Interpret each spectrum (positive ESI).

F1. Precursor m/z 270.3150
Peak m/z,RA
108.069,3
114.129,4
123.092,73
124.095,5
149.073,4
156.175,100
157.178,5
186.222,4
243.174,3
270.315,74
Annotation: Ion formula probably C18H40N+. Confidence 0.60. Retention 0.5 min.
Peaks:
  270.315 C18H40N+ (precursor)
  186.222 C12H28N+ (C6H12 lost)
  156.175 C10H22N+
  114.129 C7H16N+
Candidates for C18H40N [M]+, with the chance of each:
  dihexyl(dipropyl)azanium, CCCCCC[N+](CCC)(CCC)CCCCCC (0.27)
  other (0.73)

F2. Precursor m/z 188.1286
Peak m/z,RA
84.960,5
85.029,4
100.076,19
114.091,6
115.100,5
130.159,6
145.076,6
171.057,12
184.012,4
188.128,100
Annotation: Ion formula probably C9H18NO3+. Confidence 0.75. Retention 0.3 min.
Peaks:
  188.128 C9H18NO3+ (precursor)
  114.091 C6H12NO+ (C3H6O2 lost)
  100.076 C5H10NO+ (C4H8O2 lost)
  85.029 C4H5O2+

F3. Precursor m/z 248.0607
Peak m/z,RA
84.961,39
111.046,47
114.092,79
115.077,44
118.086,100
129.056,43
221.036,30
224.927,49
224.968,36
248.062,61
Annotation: Low-mass fragments fit 118.086 C5H12NO2+, 115.077 C6H11O2+, 111.046 C6H7O2+. Formula: undetermined. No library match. Retention 0.5 min.

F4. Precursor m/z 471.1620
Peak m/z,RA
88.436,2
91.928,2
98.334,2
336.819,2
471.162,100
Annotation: Ion formula probably C20H32KO10+. Another ion of the same compound would help confirm this. Retention 0.4 min.

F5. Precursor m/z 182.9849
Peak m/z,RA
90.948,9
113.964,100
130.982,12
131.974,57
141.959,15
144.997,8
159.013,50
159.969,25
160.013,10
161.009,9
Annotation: Likely inorganic or metal-containing ion. Confidence 0.80. Retention 0.5 min.

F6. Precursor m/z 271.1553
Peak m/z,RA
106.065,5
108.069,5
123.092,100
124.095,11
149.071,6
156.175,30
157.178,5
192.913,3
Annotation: Ion formula probably C15H19N4O+. Confidence 0.70. Retention 0.7 min.
Peaks:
  149.071 C8H9N2O+
  123.092 C7H11N2+
  106.065 C7H8N+
Candidates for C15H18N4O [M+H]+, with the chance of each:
  1,3-bis(5-amino-2-methylphenyl)urea, Cc1ccc(N)cc1NC(=O)Nc1cc(N)ccc1C (0.45)
  1,3-bis(3-amino-4-methylphenyl)urea, Cc1ccc(NC(=O)Nc2ccc(C)c(N)c2)cc1N (0.05)
  1,3-bis(3-amino-2-methylphenyl)urea, Cc1c(N)cccc1NC(=O)Nc1cccc(N)c1C (0.03)
  other (0.47)

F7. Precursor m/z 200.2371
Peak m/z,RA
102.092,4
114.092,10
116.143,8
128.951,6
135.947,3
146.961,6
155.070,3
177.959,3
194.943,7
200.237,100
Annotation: Ion formula probably C13H30N+. A better scan would help confirm this. Retention 0.7 min.

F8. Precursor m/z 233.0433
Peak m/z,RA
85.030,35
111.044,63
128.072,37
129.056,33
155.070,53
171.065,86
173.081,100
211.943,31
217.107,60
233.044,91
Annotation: Ion formula probably C12H9O5+. This spectrum alone may not be enough to confirm it. Much of the strong signal is not assigned to this ion. Retention 0.6 min.

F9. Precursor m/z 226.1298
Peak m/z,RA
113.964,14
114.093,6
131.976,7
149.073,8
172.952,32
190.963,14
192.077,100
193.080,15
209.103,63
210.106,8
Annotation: Ion formula probably C9H16N5O2+. Another ion of the same compound would help confirm this. Much of the strong signal is not assigned to this ion. Retention 0.4 min.

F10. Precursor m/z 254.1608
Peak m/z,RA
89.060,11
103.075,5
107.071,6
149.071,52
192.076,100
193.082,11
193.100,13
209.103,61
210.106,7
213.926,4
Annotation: Ion formula probably C10H24NO6+. This spectrum alone may not be enough to confirm it. Much of the strong signal is not assigned to this ion. Retention 0.6 min.

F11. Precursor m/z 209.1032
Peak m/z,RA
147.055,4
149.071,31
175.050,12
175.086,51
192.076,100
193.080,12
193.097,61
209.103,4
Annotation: C9H13N4O2+; most likely C9H12N4O2 as [M+H]+. No structure assigned. Much of the strong signal is not assigned to this ion. Retention 0.6 min.

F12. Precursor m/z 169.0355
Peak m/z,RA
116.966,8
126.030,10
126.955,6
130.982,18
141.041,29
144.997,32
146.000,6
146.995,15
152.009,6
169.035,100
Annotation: The ion is C5H5N4O3+. Retention 0.4 min.

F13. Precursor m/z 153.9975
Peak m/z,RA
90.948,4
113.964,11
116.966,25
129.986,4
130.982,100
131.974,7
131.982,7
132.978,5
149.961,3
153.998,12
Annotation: Likely inorganic or metal-containing ion. Confidence 0.80. Retention 0.7 min.

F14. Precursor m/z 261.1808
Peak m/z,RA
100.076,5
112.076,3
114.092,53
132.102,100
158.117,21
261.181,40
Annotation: Ion formula probably C12H25N2O4+. Confidence 0.85. Retention 0.3 min.
Peaks:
  261.181 C12H25N2O4+ (precursor)
  158.117 C8H16NO2+
  132.102 C6H14NO2+
  114.092 C6H12NO+
  100.076 C5H10NO+

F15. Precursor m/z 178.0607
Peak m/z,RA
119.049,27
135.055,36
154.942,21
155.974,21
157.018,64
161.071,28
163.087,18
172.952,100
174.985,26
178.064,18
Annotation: C8H8N3O2+; most likely C8H7N3O2 as [M+H]+. No structure assigned. Much of the strong signal is not assigned to this ion. Retention 0.5 min.

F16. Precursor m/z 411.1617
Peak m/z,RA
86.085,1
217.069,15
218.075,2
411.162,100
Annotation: Ion formula probably C18H28NaO9+. Another ion of the same compound would help confirm this. Confidence 0.70. Retention 0.6 min.
Peaks:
  411.162 C18H28NaO9+ (precursor)
  217.069 C7H14NaO6+

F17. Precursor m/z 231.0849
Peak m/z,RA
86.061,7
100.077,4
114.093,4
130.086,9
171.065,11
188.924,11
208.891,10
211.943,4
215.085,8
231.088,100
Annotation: Ion formula probably C9H12N4NaO2+. This spectrum alone may not be enough to confirm it. Retention 0.4 min.

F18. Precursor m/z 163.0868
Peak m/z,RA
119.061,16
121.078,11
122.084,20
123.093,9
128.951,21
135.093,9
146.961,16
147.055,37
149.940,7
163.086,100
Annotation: C9H11N2O+; most likely C9H10N2O as [M+H]+. No structure assigned. Confidence 0.86. Retention 0.4 min.
Peaks:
  163.086 C9H11N2O+ (precursor)
  147.055 C8H7N2O+ (CH4 lost)
  135.093 C8H11N2+ (CO lost)
  121.078 C7H9N2+ (C2H2O lost)
  119.061 C7H7N2+ (C2H4O lost)

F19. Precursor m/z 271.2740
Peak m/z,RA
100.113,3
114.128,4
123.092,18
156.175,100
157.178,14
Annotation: C16H35N2O+; most likely C16H34N2O as [M+H]+. No structure assigned. Class: Carboxylic acids and derivatives. Confidence 0.86. Retention 0.6 min.
Peaks:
  156.175 C10H22N+
  114.128 C7H16N+

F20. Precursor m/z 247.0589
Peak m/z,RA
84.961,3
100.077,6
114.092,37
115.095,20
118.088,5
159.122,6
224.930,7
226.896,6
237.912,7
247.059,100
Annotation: Low-mass fragments fit 118.088 C5H12NO2+, 100.077 C5H10NO+. Formula: undetermined. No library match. Retention 0.7 min.

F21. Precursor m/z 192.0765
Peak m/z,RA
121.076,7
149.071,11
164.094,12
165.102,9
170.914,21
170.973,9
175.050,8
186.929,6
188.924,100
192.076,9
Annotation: The ion is C9H10N3O2+. A better scan would help confirm this. Much of the strong signal is not assigned to this ion. Retention 0.4 min.

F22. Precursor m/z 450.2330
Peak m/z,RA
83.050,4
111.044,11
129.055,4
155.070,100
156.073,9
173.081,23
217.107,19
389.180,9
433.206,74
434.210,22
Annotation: [M+NH4]+ of C20H32O10, probably 1,4,7,14,17,20-hexaoxacyclohexacosane-8,13,21,26-tetrone, O=C1CCCCC(=O)OCCOCCOC(=O)CCCCC(=O)OCCOCCO1. Class: Carboxylic acids and derivatives. Confidence 0.74. Retention 0.7 min.
Peaks:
  433.206 C20H33O10+ (NH3 lost)
  389.180 C18H29O9+ (C2H7NO lost)
  129.055 C6H9O3+
  111.044 C6H7O2+
  83.050 C5H7O+
Candidates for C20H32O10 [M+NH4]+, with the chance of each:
  1,4,7,14,17,20-hexaoxacyclohexacosane-8,13,21,26-tetrone, O=C1CCCCC(=O)OCCOCCOC(=O)CCCCC(=O)OCCOCCO1 (0.74)
  other (0.26)

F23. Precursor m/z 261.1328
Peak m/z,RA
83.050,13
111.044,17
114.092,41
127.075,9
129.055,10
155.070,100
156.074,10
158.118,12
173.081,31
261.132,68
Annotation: Reads as magnesium adduct ion (MgC12H19N3O2+). Confidence 0.65. Retention 0.7 min.

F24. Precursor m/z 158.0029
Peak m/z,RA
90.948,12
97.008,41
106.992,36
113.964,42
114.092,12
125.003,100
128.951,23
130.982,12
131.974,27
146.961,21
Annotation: Likely inorganic or metal-containing ion. Confidence 0.80. Retention 0.4 min.

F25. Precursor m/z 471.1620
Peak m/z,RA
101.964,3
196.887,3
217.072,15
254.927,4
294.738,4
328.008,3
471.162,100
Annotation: Ion formula probably C20H32KO10+. Another ion of the same compound would help confirm this. Retention 0.6 min.

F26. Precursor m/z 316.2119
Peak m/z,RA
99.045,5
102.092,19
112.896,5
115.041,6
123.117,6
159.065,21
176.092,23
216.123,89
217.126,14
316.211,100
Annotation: [M+H]+ of C16H29NO5; best candidate, uncertain: COC(=O)CCC(=O)OCCN1C(C)(C)CC(O)CC1(C)C. Confidence 0.64. Retention 0.3 min.
Peaks:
  316.211 C16H30NO5+ (precursor)
  216.123 C10H18NO4+
  176.092 C7H14NO4+
  159.065 C7H11O4+
  123.117 C9H15+
  115.041 C5H7O3+
  102.092 C5H12NO+
  99.045 C5H7O2+
Candidates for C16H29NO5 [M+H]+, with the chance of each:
  COC(=O)CCC(=O)OCCN1C(C)(C)CC(O)CC1(C)C (0.64)
  C=C(CC(=O)OC)OOCCN1C(C)(C)CC(O)CC1(C)C (0.06)
  COC(=O)CCC(=O)OCCN1C(C)(C)CCC(O)C1(C)C (0.03)
  other (0.27)

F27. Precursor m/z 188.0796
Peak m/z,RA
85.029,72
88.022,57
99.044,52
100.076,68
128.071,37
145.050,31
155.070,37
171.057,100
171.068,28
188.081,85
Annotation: Ion formula probably C8H11N3NaO+. Another ion of the same compound would help confirm this. Retention 0.4 min.

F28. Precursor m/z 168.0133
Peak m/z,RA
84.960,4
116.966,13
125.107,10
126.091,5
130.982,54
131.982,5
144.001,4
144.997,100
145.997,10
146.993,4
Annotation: Likely inorganic or metal-containing ion. A better scan would help confirm this. Confidence 0.76. Retention 0.5 min.

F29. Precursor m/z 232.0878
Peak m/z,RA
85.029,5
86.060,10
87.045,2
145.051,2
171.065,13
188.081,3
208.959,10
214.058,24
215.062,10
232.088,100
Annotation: Low-mass fragments fit 87.045 C4H7O2+. Formula: undetermined. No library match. Retention 0.6 min.

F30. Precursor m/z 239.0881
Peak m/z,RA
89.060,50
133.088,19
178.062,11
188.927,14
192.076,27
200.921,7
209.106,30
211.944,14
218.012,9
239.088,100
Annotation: Ion formula probably C10H16NaO5+. Another ion of the same compound would help confirm this. Retention 0.4 min.

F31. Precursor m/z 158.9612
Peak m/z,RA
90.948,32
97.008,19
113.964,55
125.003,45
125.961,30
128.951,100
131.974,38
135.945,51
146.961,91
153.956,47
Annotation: Likely inorganic or metal-containing ion. Confidence 0.80. Retention 0.6 min.

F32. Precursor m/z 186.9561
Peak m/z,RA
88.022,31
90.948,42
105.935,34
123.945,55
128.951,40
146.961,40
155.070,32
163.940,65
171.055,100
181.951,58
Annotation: Likely inorganic or metal-containing ion. Confidence 0.80. Retention 0.6 min.

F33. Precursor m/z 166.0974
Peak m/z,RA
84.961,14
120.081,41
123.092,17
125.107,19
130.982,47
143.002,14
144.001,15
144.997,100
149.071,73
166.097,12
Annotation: C8H12N3O+; most likely C8H11N3O as [M+H]+. No structure assigned. Much of the strong signal is not assigned to this ion. Retention 0.5 min.

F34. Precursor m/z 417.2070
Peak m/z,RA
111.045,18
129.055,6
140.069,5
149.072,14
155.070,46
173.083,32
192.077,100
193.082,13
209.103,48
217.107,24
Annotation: Low-mass fragments fit 111.045 C6H7O2+. Tentative formulas, best first: C19H33N2O6S+ 0.12. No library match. Retention 0.7 min.

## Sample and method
Species: Homo sapiens
Acquired on: Q Exactive
Preparation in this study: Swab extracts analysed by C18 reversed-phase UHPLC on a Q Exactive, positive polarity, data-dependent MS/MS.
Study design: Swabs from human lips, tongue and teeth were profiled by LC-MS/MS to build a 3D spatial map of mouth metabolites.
Material: mouth swab
Method: C18 RP-UHPLC, Q Exactive, positive mode
Dataset: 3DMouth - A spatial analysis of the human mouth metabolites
Keywords: Human, Swab, Mouth, Teeth
